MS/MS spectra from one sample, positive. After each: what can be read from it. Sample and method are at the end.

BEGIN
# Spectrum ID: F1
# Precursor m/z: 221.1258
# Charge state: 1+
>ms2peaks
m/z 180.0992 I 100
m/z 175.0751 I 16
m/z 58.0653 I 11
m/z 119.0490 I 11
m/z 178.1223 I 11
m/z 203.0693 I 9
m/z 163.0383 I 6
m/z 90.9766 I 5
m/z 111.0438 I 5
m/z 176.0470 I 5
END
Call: Small ions: 111.0438 C6H7O2+, 58.0653 C3H8N+. tR 1.8 min.

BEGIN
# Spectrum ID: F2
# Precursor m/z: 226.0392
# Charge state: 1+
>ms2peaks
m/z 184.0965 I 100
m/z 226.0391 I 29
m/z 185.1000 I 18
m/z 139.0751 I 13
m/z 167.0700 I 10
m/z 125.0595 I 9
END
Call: No annotation. tR 3.7 min.

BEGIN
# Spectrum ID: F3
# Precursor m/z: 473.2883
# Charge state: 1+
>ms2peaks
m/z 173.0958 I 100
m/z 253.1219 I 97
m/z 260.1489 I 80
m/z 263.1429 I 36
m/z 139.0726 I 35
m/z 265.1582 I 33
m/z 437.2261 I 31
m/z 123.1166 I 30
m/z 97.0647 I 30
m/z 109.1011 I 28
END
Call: Ion formula probably C28H41O6+. Confidence 0.83. tR 3.7 min.
Annotated peaks: 97.0647 C6H9O+ | 109.1011 C8H13+ | 123.1166 C9H15+ | 173.0958 C12H13O+ | 253.1219 C17H17O2+ | 265.1582 C19H21O+
Ranked candidates for C28H40O6 [M+H]+: CC1CC(C(C)(O)C2CCC3C4C5OC5C5(O)CC=CC(=O)C5(C)C4CCC32C)OC(=O)C1C 0.15 | not listed 0.85

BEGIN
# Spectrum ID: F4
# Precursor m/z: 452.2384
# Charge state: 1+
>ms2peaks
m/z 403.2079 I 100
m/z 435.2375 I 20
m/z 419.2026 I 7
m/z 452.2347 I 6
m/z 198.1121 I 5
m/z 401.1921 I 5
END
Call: Ion formula probably C22H34N3O7+. Another ion of the same compound would help confirm this. tR 3.9 min.

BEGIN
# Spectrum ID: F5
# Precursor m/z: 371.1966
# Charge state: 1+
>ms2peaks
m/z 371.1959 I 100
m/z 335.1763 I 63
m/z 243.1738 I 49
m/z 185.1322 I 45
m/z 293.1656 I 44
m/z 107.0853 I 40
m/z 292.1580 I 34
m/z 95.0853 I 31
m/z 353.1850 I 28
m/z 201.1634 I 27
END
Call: Precursor loses 2 H2O to 335.1763. Small ions: 107.0853 C8H11+, 95.0853 C7H11+. tR 4.6 min.

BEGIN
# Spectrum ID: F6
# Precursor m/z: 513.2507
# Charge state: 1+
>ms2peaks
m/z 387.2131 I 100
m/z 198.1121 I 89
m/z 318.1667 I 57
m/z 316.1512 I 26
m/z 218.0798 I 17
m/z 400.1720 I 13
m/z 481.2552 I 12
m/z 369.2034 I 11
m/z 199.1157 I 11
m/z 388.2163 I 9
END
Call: Not annotated. tR 4.9 min.

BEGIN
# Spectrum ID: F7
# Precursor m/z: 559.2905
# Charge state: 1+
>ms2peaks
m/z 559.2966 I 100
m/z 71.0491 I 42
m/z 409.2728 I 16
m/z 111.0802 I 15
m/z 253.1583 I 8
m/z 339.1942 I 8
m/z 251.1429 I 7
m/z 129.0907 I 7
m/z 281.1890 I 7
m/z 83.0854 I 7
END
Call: Small ions: 129.0907 C7H13O2+, 111.0802 C7H11O+, 83.0854 C6H11+, 71.0491 C4H7O+. Tentative formulas, best first: C32H39N4O5+ 0.15. tR 5.0 min.

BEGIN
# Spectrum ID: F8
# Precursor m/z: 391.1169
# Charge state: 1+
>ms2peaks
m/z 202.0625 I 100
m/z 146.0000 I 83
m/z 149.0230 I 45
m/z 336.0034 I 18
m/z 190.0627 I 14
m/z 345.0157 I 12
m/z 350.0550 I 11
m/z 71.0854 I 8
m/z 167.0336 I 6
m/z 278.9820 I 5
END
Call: Tentative formulas, best first: C23H19O6+ 0.82; C21H21F2O3S+ 0.08. If C23H19O6+: main product ions: 167.0336 C8H7O4+, 149.0230 C8H5O3+. tR 5.1 min.

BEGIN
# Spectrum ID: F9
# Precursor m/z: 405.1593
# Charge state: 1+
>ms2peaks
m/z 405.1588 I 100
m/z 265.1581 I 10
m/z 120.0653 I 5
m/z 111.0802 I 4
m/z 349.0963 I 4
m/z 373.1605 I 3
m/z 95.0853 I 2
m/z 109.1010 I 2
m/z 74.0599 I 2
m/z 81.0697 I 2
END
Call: Precursor loses C4H8 to 349.0963. Small ions: 120.0653 C4H10NO3+, 111.0802 C7H11O+, 109.1010 C8H13+, 95.0853 C7H11+, 81.0697 C6H9+, 74.0599 C3H8NO+. tR 5.4 min.

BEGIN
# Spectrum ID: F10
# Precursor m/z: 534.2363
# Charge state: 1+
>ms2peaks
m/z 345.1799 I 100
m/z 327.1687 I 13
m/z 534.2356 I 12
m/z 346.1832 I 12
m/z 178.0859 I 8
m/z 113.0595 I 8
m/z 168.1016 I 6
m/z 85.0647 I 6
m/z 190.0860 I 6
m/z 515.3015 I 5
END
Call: Small ions: 168.1016 C9H14NO2+, 113.0595 C6H9O2+, 85.0647 C5H9O+. tR 5.6 min.

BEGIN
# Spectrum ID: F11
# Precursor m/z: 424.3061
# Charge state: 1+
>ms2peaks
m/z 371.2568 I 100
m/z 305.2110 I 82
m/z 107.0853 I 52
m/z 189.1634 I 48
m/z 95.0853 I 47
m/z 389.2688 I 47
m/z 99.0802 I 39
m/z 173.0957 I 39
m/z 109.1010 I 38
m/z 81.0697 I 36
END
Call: Ion formula probably C24H42NO5+. This scan alone may not settle the call. Confidence 0.83. tR 6.2 min.
Annotated peaks: 81.0697 C6H9+ | 95.0853 C7H11+ | 99.0802 C6H11O+ | 107.0853 C8H11+ | 109.1010 C8H13+ | 173.0957 C12H13O+ | 189.1634 C14H21+ | 305.2110 C19H29O3+ | 371.2568 C24H35O3+ loss of 2 H2O + NH3 | 389.2688 C24H37O4+ loss of H2O + NH3

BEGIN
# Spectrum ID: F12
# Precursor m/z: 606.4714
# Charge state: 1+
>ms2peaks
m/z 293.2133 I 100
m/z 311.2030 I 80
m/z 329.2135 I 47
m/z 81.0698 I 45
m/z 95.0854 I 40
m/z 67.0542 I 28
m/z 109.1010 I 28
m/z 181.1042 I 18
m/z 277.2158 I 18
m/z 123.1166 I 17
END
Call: Ion formula probably C36H64NO6+. Confidence 0.76. tR 9.0 min.
Annotated peaks: 67.0542 C5H7+ | 81.0698 C6H9+ | 95.0854 C7H11+ | 109.1010 C8H13+ | 123.1166 C9H15+ | 277.2158 C18H29O2+ | 293.2133 C21H27N+• | 329.2135 C24H27N+•

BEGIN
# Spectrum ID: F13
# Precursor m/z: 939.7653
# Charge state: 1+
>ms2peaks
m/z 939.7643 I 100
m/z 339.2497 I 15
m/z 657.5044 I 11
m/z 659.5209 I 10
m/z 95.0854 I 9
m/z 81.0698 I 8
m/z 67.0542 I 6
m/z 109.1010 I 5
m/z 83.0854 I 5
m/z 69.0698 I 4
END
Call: Small ions: 109.1010 C8H13+, 95.0854 C7H11+, 83.0854 C6H11+, 81.0698 C6H9+, 69.0698 C5H9+, 67.0542 C5H7+. tR 11.1 min.

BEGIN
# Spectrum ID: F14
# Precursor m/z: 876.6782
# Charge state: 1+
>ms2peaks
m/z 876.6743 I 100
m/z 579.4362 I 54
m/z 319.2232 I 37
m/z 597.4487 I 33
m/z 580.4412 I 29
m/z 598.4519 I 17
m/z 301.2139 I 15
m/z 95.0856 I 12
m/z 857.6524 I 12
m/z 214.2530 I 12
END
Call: Small ions: 95.0856 C7H11+. tR 11.3 min.

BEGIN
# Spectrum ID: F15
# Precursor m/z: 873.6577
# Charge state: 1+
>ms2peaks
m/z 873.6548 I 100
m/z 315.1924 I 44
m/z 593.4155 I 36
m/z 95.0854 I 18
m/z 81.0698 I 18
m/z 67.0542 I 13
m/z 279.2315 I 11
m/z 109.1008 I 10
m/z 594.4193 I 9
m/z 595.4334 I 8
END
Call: Small ions: 109.1008 C8H13+, 95.0854 C7H11+, 81.0698 C6H9+, 67.0542 C5H7+. tR 11.7 min.

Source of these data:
Organism: Alternaria
Instrument: Q Exactive
Sample: time: 3 weeks; extract: ethyl acetate; method: C18 reverse phase, positive ESI, Q Exactive; material: fungal culture extract
Project: Chemical and Genetic Fungal Diversity
Keywords: LCMS, ALTERNARIA
